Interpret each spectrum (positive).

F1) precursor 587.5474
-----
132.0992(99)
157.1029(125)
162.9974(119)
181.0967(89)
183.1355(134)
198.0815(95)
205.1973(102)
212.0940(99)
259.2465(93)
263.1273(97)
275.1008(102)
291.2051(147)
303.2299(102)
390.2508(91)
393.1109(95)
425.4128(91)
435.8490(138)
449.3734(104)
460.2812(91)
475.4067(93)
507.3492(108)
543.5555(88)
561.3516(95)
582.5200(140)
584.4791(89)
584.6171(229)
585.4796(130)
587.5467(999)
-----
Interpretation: Best ion formula, uncertain: C36H72N2NaO2+. Another ion of the same compound would help confirm this. RT 649 s.

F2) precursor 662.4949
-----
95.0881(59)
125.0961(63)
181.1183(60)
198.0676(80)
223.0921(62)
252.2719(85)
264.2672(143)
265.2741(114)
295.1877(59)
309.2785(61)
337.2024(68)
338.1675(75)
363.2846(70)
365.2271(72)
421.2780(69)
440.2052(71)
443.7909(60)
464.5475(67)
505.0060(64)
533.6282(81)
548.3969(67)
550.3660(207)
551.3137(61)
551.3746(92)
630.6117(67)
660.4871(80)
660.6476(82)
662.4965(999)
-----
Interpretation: Best ion formula, uncertain: C37H69NNaO7+. Another ion of the same compound would help confirm this. RT 661 s.

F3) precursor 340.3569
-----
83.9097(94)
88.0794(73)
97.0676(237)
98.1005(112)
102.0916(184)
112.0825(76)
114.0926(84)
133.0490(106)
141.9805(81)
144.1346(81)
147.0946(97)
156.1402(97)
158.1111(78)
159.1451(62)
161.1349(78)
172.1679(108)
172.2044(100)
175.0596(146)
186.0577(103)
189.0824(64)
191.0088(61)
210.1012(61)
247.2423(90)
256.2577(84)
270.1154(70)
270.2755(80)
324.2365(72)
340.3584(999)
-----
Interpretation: Best ion formula, uncertain: C22H46NO+. A better scan would help confirm this. RT 639 s.

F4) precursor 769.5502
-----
101.0709(79) [C4H9N2O+]
184.0724(103) [C5H15NO4P+]
195.0033(80)
226.1186(79) [C8H21NO4P+]
260.1615(102)
278.1613(90)
286.1432(116)
288.1551(116) [C10H27NO6P+]
306.1680(307)
316.1578(138)
332.1472(195)
333.1532(99)
334.1646(999)
335.1667(355)
350.1559(154)
352.1732(785)
353.1761(120)
354.1811(87) [C18H29NO4P+]
389.2049(108)
390.2212(102)
408.2383(525)
409.2412(90)
430.2919(129)
520.3582(95) [C30H51NO4P+]
660.3769(78)
712.4722(156)
713.4666(100)
714.4921(129)
-----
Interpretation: Best ion formula, uncertain: C42H78N2O8P+. Confidence 0.51. RT 612 s.

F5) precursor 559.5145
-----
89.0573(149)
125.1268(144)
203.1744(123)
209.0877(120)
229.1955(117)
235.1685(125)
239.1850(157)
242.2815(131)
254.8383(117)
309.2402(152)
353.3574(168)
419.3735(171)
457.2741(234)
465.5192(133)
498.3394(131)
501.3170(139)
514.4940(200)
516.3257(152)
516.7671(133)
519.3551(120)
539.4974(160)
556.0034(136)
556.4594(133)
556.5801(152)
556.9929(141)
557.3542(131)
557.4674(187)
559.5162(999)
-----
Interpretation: Best ion formula, uncertain: C34H68N2NaO2+. Another ion of the same compound would help confirm this. RT 670 s.

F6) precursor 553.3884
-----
87.0412(53)
133.0856(53)
205.1031(47)
233.1551(54) [C15H21O2+]
239.1484(46)
263.2064(77)
264.2671(97)
266.2803(57)
270.1740(53)
270.7625(51)
271.2173(48)
282.2808(54)
283.2845(47)
313.0556(51)
313.1796(999)
313.2843(56)
314.1847(232)
315.1780(155)
315.2203(47)
483.3711(51)
536.5352(85)
537.5455(60)
550.4384(47)
550.6240(264)
551.3552(65)
551.4950(51)
551.6304(176)
553.3923(310) [precursor]
-----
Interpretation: [M+Na]+ of C33H54O5; a weak lead is vitamin e succinate, Cc1c(C)c2c(c(C)c1OC(=O)CCC(=O)O)CCC(C)(CCCC(C)CCCC(C)CCCC(C)C)O2 or something close to it. Confidence 0.57. RT 653 s.
Candidates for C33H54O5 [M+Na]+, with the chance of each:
  0.57 vitamin e succinate, Cc1c(C)c2c(c(C)c1OC(=O)CCC(=O)O)CCC(C)(CCCC(C)CCCC(C)CCCC(C)C)O2
  0.43 not listed

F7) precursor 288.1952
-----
127.8860(80)
129.0689(61) [C10H9+]
130.0667(61)
132.0511(60)
132.0831(60)
133.0467(58)
134.0551(70)
146.0599(248) [C9H8NO+]
147.0657(197)
148.0725(57)
155.8620(71)
158.0085(56)
165.0544(55)
174.0535(81)
175.0637(999)
176.0676(117)
184.0754(64)
186.0568(667)
186.0956(73)
187.0582(71)
188.0708(186) [C11H10NO2+]
189.0764(110)
200.1069(67) [C13H14NO+ (C5H12O lost)]
202.0837(52)
211.9317(76)
214.0844(115)
229.1267(52)
288.1952(825) [precursor]
-----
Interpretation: Composition C18H26NO2+; not identified further. A better scan would help confirm this. Confidence 0.96. RT 706 s.

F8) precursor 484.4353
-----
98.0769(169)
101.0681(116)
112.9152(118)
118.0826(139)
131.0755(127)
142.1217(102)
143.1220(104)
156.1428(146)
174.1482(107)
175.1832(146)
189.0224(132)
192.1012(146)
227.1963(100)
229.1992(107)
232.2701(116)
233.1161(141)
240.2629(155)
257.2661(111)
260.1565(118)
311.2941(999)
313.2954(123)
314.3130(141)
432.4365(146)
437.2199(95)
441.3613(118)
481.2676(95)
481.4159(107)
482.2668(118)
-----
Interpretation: Best ion formula, uncertain: C29H58NO4+. RT 663 s.

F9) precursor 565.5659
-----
91.0532(69) [C7H7+]
190.1606(65) [C13H20N+]
195.1101(65)
199.1059(68)
211.0579(203)
234.1487(100)
245.1139(173)
246.1244(70)
264.2682(138) [C18H34N+]
265.2683(67)
281.2925(231)
281.3539(69)
282.2788(999) [C18H36NO+]
283.2846(198)
299.3064(351) [C18H39N2O+]
300.3076(87)
309.3231(137)
310.3092(732) [C20H40NO+]
310.3468(88) [C21H44N+]
311.3100(115)
327.3366(344) [C20H43N2O+]
328.3352(120)
425.3930(85)
457.2534(88)
549.4567(65)
562.3290(108)
562.5526(66)
565.5606(72) [precursor]
-----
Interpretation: Best ion formula, uncertain: C36H73N2O2+. Confidence 0.62. RT 617 s.
Candidates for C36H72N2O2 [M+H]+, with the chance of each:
  0.32 N-[2-(hexadecanoylamino)ethyl]octadecanamide, CCCCCCCCCCCCCCCCCC(=O)NCCNC(=O)CCCCCCCCCCCCCCC
  0.09 N-[4-(hexadecanoylamino)butyl]hexadecanamide, CCCCCCCCCCCCCCCC(=O)NCCCCNC(=O)CCCCCCCCCCCCCCC
  0.59 not listed

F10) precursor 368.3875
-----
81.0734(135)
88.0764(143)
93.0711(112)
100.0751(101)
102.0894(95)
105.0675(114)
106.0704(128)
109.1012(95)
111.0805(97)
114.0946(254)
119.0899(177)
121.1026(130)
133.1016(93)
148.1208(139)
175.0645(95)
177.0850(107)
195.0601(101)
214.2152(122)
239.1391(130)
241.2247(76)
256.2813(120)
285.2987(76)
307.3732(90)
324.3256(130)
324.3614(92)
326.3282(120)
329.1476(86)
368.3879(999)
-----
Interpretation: Best ion formula, uncertain: C24H50NO+. A better scan would help confirm this. RT 707 s.

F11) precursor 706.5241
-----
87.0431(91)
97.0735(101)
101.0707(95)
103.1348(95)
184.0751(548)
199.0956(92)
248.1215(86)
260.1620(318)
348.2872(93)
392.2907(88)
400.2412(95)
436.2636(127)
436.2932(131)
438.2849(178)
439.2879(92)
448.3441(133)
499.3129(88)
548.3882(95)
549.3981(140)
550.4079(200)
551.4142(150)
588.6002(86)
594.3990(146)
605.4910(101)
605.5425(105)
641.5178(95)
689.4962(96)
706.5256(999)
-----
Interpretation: Losses from the precursor: NH3 to 689.4962. Fragments with one fitting formula: 101.0707 C4H9N2O+, 87.0431 C4H7O2+. Tentative formulas, best first: C39H73NNaO8+, score 0.12. RT 691 s.

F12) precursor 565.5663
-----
71.9608(78)
139.1173(85)
183.0898(75)
205.8984(82)
236.2434(73)
264.2664(251) [C18H34N+]
265.1692(74)
265.2665(84)
281.2950(317) [C18H37N2+]
282.1484(83)
282.2782(997) [C18H36NO+]
283.2811(197)
299.3071(213) [C18H39N2O+]
300.3036(80)
309.3268(79) [C20H41N2+]
310.3079(999) [C20H40NO+]
310.3518(105)
311.3111(244)
312.3193(73)
327.3374(256) [C20H43N2O+]
328.3447(140)
426.4003(75)
429.7865(77)
450.3011(78)
562.3203(114)
563.3256(150)
563.3772(108)
563.5480(101)
-----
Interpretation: [M+H]+ of C36H72N2O2; a weak lead is N-[2-(hexadecanoylamino)ethyl]octadecanamide, CCCCCCCCCCCCCCCCCC(=O)NCCNC(=O)CCCCCCCCCCCCCCC or something close to it. Confidence 0.67. RT 647 s.
Candidates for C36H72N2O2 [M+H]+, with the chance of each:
  0.67 N-[2-(hexadecanoylamino)ethyl]octadecanamide, CCCCCCCCCCCCCCCCCC(=O)NCCNC(=O)CCCCCCCCCCCCCCC
  0.33 not listed

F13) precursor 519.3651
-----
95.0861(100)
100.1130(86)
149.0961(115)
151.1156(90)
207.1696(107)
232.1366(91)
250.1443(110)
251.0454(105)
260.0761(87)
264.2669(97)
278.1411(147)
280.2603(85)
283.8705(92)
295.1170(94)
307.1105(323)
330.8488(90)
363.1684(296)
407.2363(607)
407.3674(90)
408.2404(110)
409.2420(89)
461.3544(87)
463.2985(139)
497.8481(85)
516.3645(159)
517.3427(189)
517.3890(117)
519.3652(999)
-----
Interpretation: Fragments with one fitting formula: 100.1130 C6H14N+, 95.0861 C7H11+. RT 625 s.

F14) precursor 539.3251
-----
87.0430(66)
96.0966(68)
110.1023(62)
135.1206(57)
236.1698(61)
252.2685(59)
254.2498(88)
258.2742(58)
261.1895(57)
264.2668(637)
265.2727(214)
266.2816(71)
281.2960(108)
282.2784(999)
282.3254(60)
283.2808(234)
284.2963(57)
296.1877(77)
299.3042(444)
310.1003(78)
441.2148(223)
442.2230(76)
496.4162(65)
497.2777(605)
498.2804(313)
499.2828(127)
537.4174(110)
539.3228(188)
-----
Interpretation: Best ion formula, uncertain: C31H49NaO4P+. Another ion of the same compound would help confirm this. Some main peaks are unassigned, so the spectrum may be mixed. RT 623 s.

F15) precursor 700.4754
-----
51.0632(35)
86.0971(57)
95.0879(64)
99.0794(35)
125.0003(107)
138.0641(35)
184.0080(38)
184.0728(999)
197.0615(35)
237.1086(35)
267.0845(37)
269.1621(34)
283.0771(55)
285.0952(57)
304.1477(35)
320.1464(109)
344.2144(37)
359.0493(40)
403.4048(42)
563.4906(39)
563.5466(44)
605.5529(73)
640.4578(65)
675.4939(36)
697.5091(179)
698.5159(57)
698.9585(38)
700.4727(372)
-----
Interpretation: Fragments with one fitting formula: 86.0971 C5H12N+. Tentative formulas, best first: C34H71NO11P+, score 0.11. RT 624 s.

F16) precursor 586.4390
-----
75.9607(40)
136.1508(38)
145.1002(40)
282.1595(52)
290.1441(40)
306.1246(78) [C16H21NO3P+]
324.2051(57)
324.2685(41)
325.2249(50)
362.1854(95) [C20H29NO3P+]
409.8302(43)
417.8612(35)
418.2501(389) [C24H37NO3P+]
419.2544(160)
420.2580(78)
474.3122(999) [C28H45NO3P+]
474.3734(84)
475.3163(357)
476.3170(100)
478.2973(35)
530.3745(401) [C32H53NO3P+ (C4H8 lost)]
530.4592(49)
531.3787(145)
532.3698(48)
532.4526(38)
583.5255(38)
584.6110(40)
586.4361(154) [precursor]
-----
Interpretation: Likely formula C36H60NO3P ([M+H]+, ion C36H61NO3P+). Confidence 0.79. RT 705 s.
Candidates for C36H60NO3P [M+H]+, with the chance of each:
  0.11 CCCCN(CCCC)P(=O)(Oc1ccc(C(C)(C)C)cc1C(C)(C)C)Oc1ccc(C(C)(C)C)cc1C(C)(C)C (in silico)
  0.03 CC(C)(C)c1cc(C(C)(C)C)c(OP(N)(=O)Oc2c(C(C)(C)C)cc(C(C)(C)C)cc2C(C)(C)C)c(C(C)(C)C)c1 (in silico)
  0.86 not listed

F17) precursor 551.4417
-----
168.1048(118)
179.1186(276) [C10H15N2O+]
193.0499(92) [C10H9O4+]
197.1271(396) [C10H17N2O2+]
202.1240(198) [C13H16NO+]
221.0499(105)
225.1233(999) [C11H17N2O3+]
226.1281(150)
243.1327(360) [C11H19N2O4+]
244.1405(104)
248.1262(285) [C14H18NO3+]
264.2683(271) [C18H34N+]
266.1409(109)
278.1375(110) [C15H20NO4+]
278.2435(89)
278.2793(104)
279.1418(90)
309.2551(198) [C18H33N2O2+]
337.2464(461) [C19H33N2O3+]
338.2527(144)
355.2607(706) [C19H35N2O4+]
356.2578(238)
413.2647(99)
421.2985(101) [C25H41O5+]
467.3819(731) [C27H51N2O4+ (C5H8O lost)]
468.3862(278)
549.3832(104)
551.4379(460) [precursor]
-----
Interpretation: Best ion formula, uncertain: C32H59N2O5+. A better scan would help confirm this. Confidence 0.74. RT 594 s.

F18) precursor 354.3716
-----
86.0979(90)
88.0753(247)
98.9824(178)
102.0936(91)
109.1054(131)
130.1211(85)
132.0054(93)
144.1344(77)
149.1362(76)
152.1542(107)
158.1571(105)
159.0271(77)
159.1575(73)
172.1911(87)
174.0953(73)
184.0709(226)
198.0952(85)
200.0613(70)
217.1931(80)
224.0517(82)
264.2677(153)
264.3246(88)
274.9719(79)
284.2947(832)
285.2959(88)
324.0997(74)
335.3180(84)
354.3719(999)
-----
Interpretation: Likely formula C23H47NO ([M+H]+, ion C23H48NO+). RT 614 s.

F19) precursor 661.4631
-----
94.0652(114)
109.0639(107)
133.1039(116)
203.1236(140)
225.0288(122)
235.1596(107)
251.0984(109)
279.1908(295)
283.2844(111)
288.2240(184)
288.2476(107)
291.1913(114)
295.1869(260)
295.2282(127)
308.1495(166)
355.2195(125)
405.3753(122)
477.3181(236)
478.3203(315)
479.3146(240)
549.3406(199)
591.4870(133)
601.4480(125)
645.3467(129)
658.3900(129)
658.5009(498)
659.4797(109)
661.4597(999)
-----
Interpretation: Fragments with one fitting formula: 94.0652 C6H8N+. RT 669 s.

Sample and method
Source given for the study: Homo sapiens
MS platform: maXis
Preparation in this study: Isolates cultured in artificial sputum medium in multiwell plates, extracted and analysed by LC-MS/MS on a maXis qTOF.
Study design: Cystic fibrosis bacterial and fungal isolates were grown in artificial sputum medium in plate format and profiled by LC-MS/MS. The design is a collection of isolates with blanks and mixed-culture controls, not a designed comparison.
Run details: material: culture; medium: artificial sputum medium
Title: CF Strains ASM Media
Tags: Cystic Fibrosis, isolates, pathogen
